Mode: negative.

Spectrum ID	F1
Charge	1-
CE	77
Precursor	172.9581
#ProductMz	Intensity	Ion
76.9702	28.0	CHO2S- (loss of CH4O3S)
136.9370	5.0	C2HO3S2- (loss of 2 H2O)
154.9477	100.0	C2H3O4S2- (loss of H2O)
172.9583	8.0	precursor
Interpretation: Tentative composition C2H5O5S2-. This scan alone may not settle the call. It comes off at 18.2 min.

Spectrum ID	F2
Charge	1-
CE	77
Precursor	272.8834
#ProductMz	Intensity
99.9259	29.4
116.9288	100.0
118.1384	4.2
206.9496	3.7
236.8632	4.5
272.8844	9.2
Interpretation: Reads as inorganic or metal-containing ion. This scan alone may not settle the call. It comes off at 18.2 min.

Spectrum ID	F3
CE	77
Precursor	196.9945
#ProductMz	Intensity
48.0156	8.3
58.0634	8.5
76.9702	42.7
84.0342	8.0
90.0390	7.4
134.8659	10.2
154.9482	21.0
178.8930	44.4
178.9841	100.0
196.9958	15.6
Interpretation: Reads as inorganic or metal-containing ion. It comes off at 18.2 min.

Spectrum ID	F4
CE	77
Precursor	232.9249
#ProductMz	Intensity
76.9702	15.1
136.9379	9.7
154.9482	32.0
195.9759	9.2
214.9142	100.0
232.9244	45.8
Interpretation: Reads as inorganic or metal-containing ion. It comes off at 18.2 min.

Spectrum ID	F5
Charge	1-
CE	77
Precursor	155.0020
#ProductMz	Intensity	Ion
76.9704	100.0	CHO2S- (loss of C2H6O3)
91.9652	35.8
114.9362	36.4
Interpretation: Tentative composition C3H7O5S-. It comes off at 18.2 min.
Ranked candidates for C3H8O5S [M-H]-: 14% methyl 2,2-dihydroxyethanesulfonate, COS(=O)(=O)CC(O)O; 4% 2-hydroxypropan-2-yl hydrogen sulfate, CC(C)(O)OS(=O)(=O)O; 82% something else

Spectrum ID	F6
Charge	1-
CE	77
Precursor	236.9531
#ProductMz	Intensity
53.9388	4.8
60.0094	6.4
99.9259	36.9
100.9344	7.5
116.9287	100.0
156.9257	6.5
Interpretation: Reads as inorganic or metal-containing ion. This scan alone may not settle the call. It comes off at 18.2 min.

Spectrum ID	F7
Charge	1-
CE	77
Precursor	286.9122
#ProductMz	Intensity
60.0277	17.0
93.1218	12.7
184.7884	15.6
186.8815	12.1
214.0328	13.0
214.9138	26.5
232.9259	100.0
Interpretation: Reads as inorganic or metal-containing ion. It comes off at 18.2 min.

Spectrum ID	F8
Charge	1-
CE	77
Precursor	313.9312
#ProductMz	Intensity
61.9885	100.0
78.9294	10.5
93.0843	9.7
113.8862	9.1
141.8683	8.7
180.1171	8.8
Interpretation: Reads as inorganic or metal-containing ion. This scan alone may not settle the call. It comes off at 18.2 min.

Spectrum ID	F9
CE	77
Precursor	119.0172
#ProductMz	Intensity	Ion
59.9674	6.6
60.9753	17.9	CHOS- (loss of C3H6O)
76.9701	72.0	CHO2S- (loss of C3H6)
101.0068	10.6	C4H5OS- (loss of H2O)
119.0172	100.0	precursor
Interpretation: Tentative composition C4H7O2S-. Class: Sulfonyls. It comes off at 18.2 min.

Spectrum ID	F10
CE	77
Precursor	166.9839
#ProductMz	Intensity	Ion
48.0114	28.9
76.9703	57.9	CHO2S- (loss of C3H6OS)
79.0163	26.1
148.9735	76.7	C4H5O2S2- (loss of H2O)
166.9843	100.0	precursor
Interpretation: Tentative composition C4H7O3S2-. This scan alone may not settle the call. It comes off at 18.2 min.
Ranked candidates for C4H8O3S2 [M-H]-: 5% 2,3-bis(sulfanyl)oxolane-2,4-diol, OC1COC(O)(S)C1S; 4% CSS(=O)(=O)C=CCO (in silico); 3% 2-hydroxy-2-(2-sulfanylethylsulfanyl)acetic acid, O=C(O)C(O)SCCS; 88% something else

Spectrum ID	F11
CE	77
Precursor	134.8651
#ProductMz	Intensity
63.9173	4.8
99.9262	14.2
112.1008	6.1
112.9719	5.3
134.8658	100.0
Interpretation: Reads as inorganic or metal-containing ion. The spectrum may be mixed. It comes off at 18.2 min.

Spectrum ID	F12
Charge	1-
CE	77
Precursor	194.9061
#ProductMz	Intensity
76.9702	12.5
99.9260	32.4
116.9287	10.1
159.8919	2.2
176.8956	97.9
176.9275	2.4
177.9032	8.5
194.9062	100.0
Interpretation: Reads as inorganic or metal-containing ion. It comes off at 18.2 min.

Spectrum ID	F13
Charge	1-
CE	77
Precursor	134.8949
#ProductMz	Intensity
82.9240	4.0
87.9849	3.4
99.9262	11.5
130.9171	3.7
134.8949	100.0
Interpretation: Reads as inorganic or metal-containing ion. It comes off at 18.2 min.

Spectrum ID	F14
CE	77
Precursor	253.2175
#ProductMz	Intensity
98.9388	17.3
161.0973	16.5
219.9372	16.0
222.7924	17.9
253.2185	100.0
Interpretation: Composition C16H29O2-; not identified further. It comes off at 18.2 min.

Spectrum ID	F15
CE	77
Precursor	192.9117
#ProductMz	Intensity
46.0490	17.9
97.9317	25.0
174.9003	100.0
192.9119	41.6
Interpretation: Reads as inorganic or metal-containing ion. It comes off at 18.2 min.

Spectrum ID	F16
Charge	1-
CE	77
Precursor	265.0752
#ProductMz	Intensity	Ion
59.0139	100.0	C2H3O2-
96.9602	27.1	HO4S-
262.7627	16.8
Interpretation: Tentative composition C10H17O6S-. It comes off at 18.2 min.

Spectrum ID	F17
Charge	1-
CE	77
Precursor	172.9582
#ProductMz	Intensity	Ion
75.0624	2.2
76.9702	24.3	CHO2S- (loss of CH4O3S)
136.9369	3.5
154.9477	100.0	C2H3O4S2- (loss of H2O)
172.9585	6.0	precursor
Interpretation: Tentative composition C2H5O5S2-. This scan alone may not settle the call. It comes off at 18.2 min.

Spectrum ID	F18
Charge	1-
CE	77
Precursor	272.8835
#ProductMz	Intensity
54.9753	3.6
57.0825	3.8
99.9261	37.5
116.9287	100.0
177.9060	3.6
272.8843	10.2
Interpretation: Reads as inorganic or metal-containing ion. This scan alone may not settle the call. It comes off at 18.2 min.

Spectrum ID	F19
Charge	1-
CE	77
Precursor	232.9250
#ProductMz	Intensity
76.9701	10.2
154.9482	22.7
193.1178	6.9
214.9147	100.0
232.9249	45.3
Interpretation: Reads as inorganic or metal-containing ion. It comes off at 18.2 min.

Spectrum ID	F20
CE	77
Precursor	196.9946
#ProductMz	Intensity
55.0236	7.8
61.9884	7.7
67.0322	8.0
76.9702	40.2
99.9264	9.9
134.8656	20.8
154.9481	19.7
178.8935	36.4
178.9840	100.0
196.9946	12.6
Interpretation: Reads as inorganic or metal-containing ion. It comes off at 18.2 min.

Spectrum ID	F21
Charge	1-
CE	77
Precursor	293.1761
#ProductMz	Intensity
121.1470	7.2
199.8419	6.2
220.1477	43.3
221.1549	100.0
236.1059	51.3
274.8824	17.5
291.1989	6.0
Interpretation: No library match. Formula candidates: C17H25O4- 0.84. It comes off at 18.2 min.

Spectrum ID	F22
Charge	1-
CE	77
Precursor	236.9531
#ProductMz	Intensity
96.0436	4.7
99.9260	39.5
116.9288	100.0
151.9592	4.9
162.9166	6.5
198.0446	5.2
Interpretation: Reads as inorganic or metal-containing ion. This scan alone may not settle the call. It comes off at 18.2 min.

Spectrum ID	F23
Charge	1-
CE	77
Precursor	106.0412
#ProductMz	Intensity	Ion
41.0146	61.7
55.9252	9.5
65.0146	24.0	C3HN2- (loss of C2H3N)
71.0614	10.8
106.0414	100.0	precursor
Interpretation: C5H4N3-; most likely C5H5N3 as [M-H]-. No structure assigned. It comes off at 18.2 min.

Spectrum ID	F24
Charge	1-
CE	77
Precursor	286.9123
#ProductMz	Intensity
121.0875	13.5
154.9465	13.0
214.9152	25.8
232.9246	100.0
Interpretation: Reads as inorganic or metal-containing ion. This scan alone may not settle the call. It comes off at 18.2 min.

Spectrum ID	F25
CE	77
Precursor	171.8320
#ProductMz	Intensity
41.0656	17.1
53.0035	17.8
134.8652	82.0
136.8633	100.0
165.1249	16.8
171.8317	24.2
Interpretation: Reads as inorganic or metal-containing ion. This scan alone may not settle the call. It comes off at 18.2 min.

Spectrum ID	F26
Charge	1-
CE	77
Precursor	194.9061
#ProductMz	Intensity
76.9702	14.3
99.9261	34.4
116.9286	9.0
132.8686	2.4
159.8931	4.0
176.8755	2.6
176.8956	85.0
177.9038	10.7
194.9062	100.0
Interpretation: Reads as inorganic or metal-containing ion. It comes off at 18.2 min.

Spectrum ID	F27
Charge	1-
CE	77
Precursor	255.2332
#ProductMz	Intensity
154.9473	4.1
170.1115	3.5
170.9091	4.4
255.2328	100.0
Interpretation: Composition C16H31O2-; not identified further. It comes off at 18.2 min.

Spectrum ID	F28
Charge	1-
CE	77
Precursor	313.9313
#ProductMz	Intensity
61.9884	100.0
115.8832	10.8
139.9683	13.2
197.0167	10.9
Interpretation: Reads as inorganic or metal-containing ion. This scan alone may not settle the call. It comes off at 18.2 min.

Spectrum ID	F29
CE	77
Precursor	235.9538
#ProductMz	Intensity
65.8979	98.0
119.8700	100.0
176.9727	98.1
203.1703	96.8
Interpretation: Reads as inorganic or metal-containing ion. It comes off at 18.2 min.

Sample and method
Organism or sample type: Escherichia coli
Acquired on: Thermo Orbitrap Exploris 240
Strain: clinical isolate
Material: bacterial cell pellet
Time: 2 h
Treatment: untreated growth control
Data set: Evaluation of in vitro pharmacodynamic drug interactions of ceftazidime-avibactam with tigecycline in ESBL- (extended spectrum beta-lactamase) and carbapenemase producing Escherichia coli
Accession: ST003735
